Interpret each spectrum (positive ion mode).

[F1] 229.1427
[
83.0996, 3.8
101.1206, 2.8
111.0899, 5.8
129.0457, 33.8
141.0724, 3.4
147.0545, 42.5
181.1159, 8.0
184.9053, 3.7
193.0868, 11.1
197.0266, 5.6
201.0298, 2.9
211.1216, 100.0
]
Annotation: Composition C12H21O4+; not identified further. This scan alone may not settle the call. Some main peaks are unassigned, so the spectrum may be mixed. tR 9.6 min.

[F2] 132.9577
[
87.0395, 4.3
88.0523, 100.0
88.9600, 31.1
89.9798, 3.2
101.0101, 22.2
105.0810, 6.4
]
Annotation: Likely inorganic or metal-containing ion. This scan alone may not settle the call. tR 9.7 min.

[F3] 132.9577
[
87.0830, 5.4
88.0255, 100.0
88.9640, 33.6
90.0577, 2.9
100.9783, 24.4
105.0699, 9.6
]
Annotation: Likely inorganic or metal-containing ion. This scan alone may not settle the call. tR 9.7 min.

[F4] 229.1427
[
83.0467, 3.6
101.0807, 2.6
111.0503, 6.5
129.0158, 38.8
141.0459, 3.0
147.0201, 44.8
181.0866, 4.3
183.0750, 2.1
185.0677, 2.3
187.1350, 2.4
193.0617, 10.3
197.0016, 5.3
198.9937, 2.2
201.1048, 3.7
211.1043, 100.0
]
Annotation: Ion formula probably C12H21O4+. This scan alone may not settle the call. Some main peaks are unassigned, so the spectrum may be mixed. tR 9.7 min.

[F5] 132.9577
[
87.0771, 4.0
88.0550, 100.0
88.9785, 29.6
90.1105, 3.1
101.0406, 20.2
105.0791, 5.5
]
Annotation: Likely inorganic or metal-containing ion. This scan alone may not settle the call. tR 9.6 min.

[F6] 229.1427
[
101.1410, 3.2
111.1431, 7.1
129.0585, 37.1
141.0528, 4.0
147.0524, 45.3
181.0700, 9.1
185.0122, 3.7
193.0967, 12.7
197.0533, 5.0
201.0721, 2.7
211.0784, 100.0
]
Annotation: Ion formula probably C12H21O4+. This scan alone may not settle the call. Some main peaks are unassigned, so the spectrum may be mixed. tR 9.6 min.

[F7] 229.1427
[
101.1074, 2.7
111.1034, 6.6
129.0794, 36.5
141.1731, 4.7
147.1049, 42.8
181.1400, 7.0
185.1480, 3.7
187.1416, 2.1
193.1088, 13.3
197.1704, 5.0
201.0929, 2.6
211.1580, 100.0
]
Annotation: Ion formula probably C12H21O4+. This scan alone may not settle the call. Some main peaks are unassigned, so the spectrum may be mixed. tR 9.6 min.

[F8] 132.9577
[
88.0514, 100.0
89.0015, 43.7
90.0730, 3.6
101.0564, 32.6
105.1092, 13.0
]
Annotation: Likely inorganic or metal-containing ion. This scan alone may not settle the call. tR 9.7 min.

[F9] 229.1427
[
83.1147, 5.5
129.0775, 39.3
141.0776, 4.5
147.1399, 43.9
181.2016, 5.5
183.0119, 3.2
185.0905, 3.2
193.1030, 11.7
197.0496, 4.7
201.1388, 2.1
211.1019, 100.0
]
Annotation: Composition C12H21O4+; not identified further. This scan alone may not settle the call. Some main peaks are unassigned, so the spectrum may be mixed. tR 9.7 min.

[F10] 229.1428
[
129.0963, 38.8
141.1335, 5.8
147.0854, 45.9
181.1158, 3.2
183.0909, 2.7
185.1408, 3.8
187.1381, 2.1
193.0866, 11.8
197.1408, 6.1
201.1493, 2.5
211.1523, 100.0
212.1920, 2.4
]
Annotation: Ion formula probably C12H21O4+. This scan alone may not settle the call. Some main peaks are unassigned, so the spectrum may be mixed. tR 9.7 min.

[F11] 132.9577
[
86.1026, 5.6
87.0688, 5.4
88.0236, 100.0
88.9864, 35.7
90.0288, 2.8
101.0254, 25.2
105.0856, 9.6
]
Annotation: Likely inorganic or metal-containing ion. This scan alone may not settle the call. tR 9.7 min.

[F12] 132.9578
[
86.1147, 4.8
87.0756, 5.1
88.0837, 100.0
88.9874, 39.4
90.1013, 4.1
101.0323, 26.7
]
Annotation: Likely inorganic or metal-containing ion. This scan alone may not settle the call. tR 9.7 min.

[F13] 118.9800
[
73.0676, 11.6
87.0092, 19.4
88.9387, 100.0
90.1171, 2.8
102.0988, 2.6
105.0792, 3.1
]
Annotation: Likely inorganic or metal-containing ion. This scan alone may not settle the call. tR 9.7 min.

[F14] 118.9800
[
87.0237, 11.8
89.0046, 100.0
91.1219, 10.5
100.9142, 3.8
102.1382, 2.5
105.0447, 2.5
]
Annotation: Likely inorganic or metal-containing ion. This scan alone may not settle the call. tR 9.6 min.

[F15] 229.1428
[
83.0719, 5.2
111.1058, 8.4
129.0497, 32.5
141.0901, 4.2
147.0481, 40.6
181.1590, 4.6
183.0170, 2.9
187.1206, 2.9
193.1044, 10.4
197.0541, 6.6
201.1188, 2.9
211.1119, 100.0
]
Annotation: Ion formula probably C12H21O4+. This scan alone may not settle the call. Some main peaks are unassigned, so the spectrum may be mixed. tR 9.7 min.

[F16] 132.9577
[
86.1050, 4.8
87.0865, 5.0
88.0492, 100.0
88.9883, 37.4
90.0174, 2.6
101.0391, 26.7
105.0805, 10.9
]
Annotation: Likely inorganic or metal-containing ion. This scan alone may not settle the call. tR 9.7 min.

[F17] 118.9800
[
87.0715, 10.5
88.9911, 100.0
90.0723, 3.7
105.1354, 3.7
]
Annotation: Likely inorganic or metal-containing ion. This scan alone may not settle the call. tR 9.7 min.

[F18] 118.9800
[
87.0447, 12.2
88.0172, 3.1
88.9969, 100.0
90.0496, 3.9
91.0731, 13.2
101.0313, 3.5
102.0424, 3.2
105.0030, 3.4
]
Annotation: Likely inorganic or metal-containing ion. This scan alone may not settle the call. tR 9.7 min.

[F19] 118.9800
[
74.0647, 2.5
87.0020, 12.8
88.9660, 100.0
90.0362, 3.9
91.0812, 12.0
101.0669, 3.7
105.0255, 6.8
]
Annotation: Likely inorganic or metal-containing ion. This scan alone may not settle the call. tR 9.6 min.

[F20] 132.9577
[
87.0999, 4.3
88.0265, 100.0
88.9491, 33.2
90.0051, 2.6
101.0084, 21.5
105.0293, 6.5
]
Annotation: Likely inorganic or metal-containing ion. This scan alone may not settle the call. tR 9.6 min.

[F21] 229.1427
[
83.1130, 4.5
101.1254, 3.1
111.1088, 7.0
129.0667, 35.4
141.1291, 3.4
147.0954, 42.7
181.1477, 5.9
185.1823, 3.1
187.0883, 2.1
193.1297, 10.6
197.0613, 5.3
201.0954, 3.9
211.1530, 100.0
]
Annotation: Ion formula probably C12H21O4+. This scan alone may not settle the call. Some main peaks are unassigned, so the spectrum may be mixed. tR 9.7 min.

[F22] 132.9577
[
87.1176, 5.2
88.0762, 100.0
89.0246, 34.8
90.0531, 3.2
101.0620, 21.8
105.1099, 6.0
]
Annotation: Likely inorganic or metal-containing ion. This scan alone may not settle the call. tR 9.6 min.

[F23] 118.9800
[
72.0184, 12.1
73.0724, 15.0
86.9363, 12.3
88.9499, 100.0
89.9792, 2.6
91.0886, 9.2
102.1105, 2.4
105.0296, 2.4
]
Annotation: Likely inorganic or metal-containing ion. This scan alone may not settle the call. tR 9.6 min.

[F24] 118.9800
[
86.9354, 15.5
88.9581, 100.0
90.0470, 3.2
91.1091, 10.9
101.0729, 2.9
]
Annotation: Likely inorganic or metal-containing ion. tR 9.7 min.

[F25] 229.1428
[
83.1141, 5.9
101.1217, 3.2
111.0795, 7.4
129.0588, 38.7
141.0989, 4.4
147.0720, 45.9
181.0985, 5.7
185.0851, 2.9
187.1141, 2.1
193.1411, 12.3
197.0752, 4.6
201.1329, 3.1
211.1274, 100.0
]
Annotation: Ion formula probably C12H21O4+. This scan alone may not settle the call. Some main peaks are unassigned, so the spectrum may be mixed. tR 9.7 min.

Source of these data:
Acquired on: LTQ Orbitrap Velos (Thermo Scientific)
Preparation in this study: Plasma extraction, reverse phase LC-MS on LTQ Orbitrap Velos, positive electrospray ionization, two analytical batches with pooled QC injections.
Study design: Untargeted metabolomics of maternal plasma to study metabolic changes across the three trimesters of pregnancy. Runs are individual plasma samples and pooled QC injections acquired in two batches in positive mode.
Run details: run type: pooled QC
Data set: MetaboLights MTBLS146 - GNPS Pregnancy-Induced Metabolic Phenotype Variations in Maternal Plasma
Keywords: Homo sapiens
